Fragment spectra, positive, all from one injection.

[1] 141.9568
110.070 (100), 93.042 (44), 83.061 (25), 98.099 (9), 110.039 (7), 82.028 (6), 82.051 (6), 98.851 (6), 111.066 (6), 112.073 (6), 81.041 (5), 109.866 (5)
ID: No formula scored well. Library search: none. Elutes at 0.2 min.

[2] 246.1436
133.060 (100, C4H9N2O3+), 86.094 (96), 118.085 (70, C5H12NO2+), 139.049 (57), 84.043 (41, C4H6NO+), 116.031 (35), 181.060 (29), 88.038 (25, C3H6NO2+), 209.053 (24), 116.070 (23, C5H10NO2+), 134.045 (23, C4H8NO4+), 167.043 (19), 84.077 (19), 129.102 (13, C6H13N2O+)
ID: Likely formula C10H19N3O4 ([M+H]+, ion C10H20N3O4+). Class: Carboxylic acids and derivatives. This scan alone may not settle the call. Elutes at 0.3 min.
Ranked candidates for C10H19N3O4 [M+H]+: 0.14 Ile-Asn, CCC(C)C(N)C(=O)NC(CC(N)=O)C(=O)O; 0.07 leucylasparagine, CC(C)CC(N)C(=O)NC(CC(N)=O)C(=O)O; 0.79 other

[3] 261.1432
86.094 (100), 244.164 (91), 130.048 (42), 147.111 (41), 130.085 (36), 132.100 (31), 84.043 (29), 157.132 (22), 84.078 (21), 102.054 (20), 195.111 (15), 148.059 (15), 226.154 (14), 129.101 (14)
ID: Likely formula C11H20N2O5 ([M+H]+, ion C11H21N2O5+). Elutes at 0.4 min.

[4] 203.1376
130.063 (100), 157.075 (40), 86.095 (16, C5H12N+), 131.065 (12), 158.077 (11), 140.050 (8), 110.071 (6), 156.069 (5), 110.055 (5), 103.051 (5, C3H7N2O2+)
ID: Best ion formula, uncertain: C9H19N2O3+. This scan alone may not settle the call. Elutes at 0.4 min.
Ranked candidates for C9H18N2O3 [M+H]+: 0.12 Leu-ala, CC(C)CC(N)C(=O)NC(C)C(=O)O; 0.06 Ala-Ile, CCC(C)C(NC(=O)C(C)N)C(=O)O; 0.82 other

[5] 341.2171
244.163 (100, C11H22N3O3+), 110.068 (35), 195.075 (34, C9H11N2O3+), 147.110 (29), 341.217 (24, precursor), 245.165 (18), 226.152 (16, C11H20N3O2+), 227.109 (15), 130.083 (15), 136.073 (11), 127.082 (10), 155.081 (10, C7H11N2O2+), 129.096 (9), 95.060 (8, C5H7N2+)
ID: Likely prolylprolyllysine, NCCCCC(NC(=O)C1CCCN1C(=O)C1CCCN1)C(=O)O or a close isomer (C16H28N4O4, [M+H]+). Elutes at 0.4 min.
Ranked candidates for C16H28N4O4 [M+H]+: 0.24 prolylprolyllysine, NCCCCC(NC(=O)C1CCCN1C(=O)C1CCCN1)C(=O)O; 0.76 other

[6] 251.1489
195.111 (100, C10H15N2O2+), 167.116 (27, C9H15N2O+), 110.069 (23), 125.069 (16), 98.058 (6), 178.133 (5, C10H16N3+), 194.127 (4, C10H16N3O+)
ID: Likely formula C12H18N4O2 ([M+H]+, ion C12H19N4O2+). Class: Carboxylic acids and derivatives. Elutes at 0.5 min.
Ranked candidates for C12H18N4O2 [M+H]+: 0.37 Cyclo(histidyl-leucyl), CC(C)CC1NC(=O)C(Cc2cnc[nH]2)NC1=O; 0.63 other

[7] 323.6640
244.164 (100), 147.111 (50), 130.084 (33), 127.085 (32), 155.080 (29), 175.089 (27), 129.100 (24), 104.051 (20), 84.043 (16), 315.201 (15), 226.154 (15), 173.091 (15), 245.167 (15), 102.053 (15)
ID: No formula scored well. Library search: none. Elutes at 0.5 min.

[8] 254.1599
195.111 (100, C10H15N2O2+), 167.116 (25, C9H15N2O+), 125.068 (15), 196.114 (13), 254.159 (8, precursor), 98.059 (8, C5H8NO+), 194.128 (4, C10H16N3O+)
ID: [M+H]+ of C11H19N5O2; a weak lead is Verpacamide A, NC(N)=NCCCC1NC(=O)C2CCCN2C1=O or something close to it. Class: Carboxylic acids and derivatives. Elutes at 0.5 min.
Ranked candidates for C11H19N5O2 [M+H]+: 0.68 Verpacamide A, NC(N)=NCCCC1NC(=O)C2CCCN2C1=O; 0.32 other

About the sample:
Organism or sample type: Staphylococcus aureus
Instrument: impact
Run details: time: 0.5 h; medium: CA-MHB; strain: LAC; method: positive polarity, MS2
Project: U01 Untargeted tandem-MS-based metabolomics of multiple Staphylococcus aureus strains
